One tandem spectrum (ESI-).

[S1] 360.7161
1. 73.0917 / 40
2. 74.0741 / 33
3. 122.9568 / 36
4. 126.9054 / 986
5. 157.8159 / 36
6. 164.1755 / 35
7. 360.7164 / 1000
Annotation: Likely inorganic or metal-containing ion. (p = 0.65). Elutes at 52.7 min. Energy setting: 37.

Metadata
Sample origin: Mus musculus
Mass spectrometer: Thermo Q Exactive Plus Orbitrap
Material: primary hepatocytes
Time: 60 min after glutamine
Genotype: wild type
Treatment: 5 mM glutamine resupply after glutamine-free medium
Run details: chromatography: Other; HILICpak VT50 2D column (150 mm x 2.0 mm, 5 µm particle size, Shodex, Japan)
Dataset: GLS2KO vs WT mouse hepatocytes
